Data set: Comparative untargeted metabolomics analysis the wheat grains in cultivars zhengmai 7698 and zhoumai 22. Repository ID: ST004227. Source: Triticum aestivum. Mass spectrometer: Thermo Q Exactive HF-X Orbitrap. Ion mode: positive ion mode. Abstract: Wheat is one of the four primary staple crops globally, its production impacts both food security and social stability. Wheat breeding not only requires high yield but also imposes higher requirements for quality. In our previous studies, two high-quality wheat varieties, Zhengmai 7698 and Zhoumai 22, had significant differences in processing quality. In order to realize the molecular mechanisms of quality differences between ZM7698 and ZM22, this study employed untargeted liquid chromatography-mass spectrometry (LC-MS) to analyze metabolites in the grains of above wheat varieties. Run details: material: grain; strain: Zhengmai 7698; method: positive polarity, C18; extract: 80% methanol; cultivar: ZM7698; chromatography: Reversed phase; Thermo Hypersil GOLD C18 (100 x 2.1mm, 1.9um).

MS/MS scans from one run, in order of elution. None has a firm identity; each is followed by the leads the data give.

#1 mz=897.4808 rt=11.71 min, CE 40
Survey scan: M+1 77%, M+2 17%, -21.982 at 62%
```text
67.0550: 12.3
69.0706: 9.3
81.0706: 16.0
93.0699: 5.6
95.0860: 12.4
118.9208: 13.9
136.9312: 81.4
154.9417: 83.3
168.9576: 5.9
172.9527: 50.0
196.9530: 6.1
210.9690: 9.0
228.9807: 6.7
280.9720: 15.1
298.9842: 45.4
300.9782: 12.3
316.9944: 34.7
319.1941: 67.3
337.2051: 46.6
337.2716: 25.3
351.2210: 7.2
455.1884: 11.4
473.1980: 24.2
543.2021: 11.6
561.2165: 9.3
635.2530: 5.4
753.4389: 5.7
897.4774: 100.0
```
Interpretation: By mass alone: 95.0860 C7H11+, 93.0699 C7H9+, 81.0706 C6H9+, 69.0706 C5H9+, 67.0550 C5H7+.

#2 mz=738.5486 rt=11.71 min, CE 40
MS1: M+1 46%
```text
82.0571: 2.9
82.0634: 1.9 C3H9NNa+
219.1062: 0.6
219.1267: 0.8 C13H17NO2+•
219.1468: 0.6
300.9329: 0.7
300.9847: 1.1
484.3242: 3.4 C24H47NNaO7+
485.3227: 0.5
738.5484: 100.0 C40H77NNaO9+ precursor
```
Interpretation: Probably HexCer 34:1;O3, C40H77NO9, as [M+Na]+.

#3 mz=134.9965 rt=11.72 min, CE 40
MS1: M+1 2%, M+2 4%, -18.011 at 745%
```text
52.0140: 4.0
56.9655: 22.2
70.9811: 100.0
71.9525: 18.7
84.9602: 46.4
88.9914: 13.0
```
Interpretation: Reads as inorganic or metal-containing ion.

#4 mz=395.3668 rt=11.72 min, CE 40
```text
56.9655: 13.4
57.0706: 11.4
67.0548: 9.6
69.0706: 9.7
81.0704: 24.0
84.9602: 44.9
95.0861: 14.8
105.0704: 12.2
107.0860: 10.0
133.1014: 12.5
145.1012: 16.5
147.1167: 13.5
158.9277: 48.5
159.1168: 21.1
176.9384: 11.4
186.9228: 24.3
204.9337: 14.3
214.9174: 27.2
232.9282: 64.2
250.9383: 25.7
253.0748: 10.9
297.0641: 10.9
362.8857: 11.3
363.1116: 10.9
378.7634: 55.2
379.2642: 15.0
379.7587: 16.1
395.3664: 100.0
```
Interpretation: By mass alone: 159.1168 C12H15+, 147.1167 C11H15+, 145.1012 C11H13+, 133.1014 C10H13+, 107.0860 C8H11+, 105.0704 C8H9+, 95.0861 C7H11+, 81.0704 C6H9+, 69.0706 C5H9+, 67.0548 C5H7+, 57.0706 C4H9+. The spectrum may be mixed.

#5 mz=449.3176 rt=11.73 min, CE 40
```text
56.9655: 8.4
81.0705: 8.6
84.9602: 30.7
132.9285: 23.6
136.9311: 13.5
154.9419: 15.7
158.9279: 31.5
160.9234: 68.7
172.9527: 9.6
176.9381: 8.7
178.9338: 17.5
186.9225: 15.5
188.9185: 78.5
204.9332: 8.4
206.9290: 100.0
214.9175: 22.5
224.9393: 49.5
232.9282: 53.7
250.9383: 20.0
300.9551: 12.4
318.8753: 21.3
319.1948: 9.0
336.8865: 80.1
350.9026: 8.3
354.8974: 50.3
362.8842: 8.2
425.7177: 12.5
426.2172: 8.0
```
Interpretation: Tentative composition C29H46KO+. Another ion of the same compound would help confirm this. Some main peaks are unassigned, so the spectrum may be mixed. The spectrum may be mixed.

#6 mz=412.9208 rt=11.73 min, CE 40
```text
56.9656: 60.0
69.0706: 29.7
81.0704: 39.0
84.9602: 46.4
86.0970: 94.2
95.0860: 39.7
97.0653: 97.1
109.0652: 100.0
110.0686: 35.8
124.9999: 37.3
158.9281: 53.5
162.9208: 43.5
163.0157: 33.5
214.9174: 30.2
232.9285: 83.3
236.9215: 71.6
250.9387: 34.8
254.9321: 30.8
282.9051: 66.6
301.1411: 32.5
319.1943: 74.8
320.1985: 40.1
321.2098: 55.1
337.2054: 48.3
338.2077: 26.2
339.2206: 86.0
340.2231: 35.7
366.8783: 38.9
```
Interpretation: By mass alone: 109.0652 C7H9O+, 97.0653 C6H9O+, 95.0860 C7H11+, 86.0970 C5H12N+, 81.0704 C6H9+, 69.0706 C5H9+. Often a marker: 86.0970 (leucine or isoleucine immonium); isomers are possible. The spectrum may be mixed.

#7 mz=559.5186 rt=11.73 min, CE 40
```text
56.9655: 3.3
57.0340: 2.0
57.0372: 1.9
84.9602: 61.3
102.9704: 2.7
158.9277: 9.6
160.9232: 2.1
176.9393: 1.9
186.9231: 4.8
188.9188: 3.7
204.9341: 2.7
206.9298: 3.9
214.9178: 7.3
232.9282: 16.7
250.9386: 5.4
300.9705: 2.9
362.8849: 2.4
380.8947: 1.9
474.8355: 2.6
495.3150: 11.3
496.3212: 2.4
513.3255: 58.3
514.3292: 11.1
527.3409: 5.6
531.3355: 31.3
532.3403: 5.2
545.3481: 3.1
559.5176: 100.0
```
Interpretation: Reads as inorganic or metal-containing ion. The spectrum may be mixed.

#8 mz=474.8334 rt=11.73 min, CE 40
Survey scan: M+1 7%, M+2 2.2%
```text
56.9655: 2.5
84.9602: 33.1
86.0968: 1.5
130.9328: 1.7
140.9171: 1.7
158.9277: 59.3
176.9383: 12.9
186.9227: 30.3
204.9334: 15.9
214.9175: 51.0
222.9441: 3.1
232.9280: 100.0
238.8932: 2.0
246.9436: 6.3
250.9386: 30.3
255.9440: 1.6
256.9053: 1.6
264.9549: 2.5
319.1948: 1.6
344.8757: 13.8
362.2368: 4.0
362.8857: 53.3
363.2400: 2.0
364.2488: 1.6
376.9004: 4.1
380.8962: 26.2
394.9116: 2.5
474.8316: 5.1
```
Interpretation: Reads as inorganic or metal-containing ion.
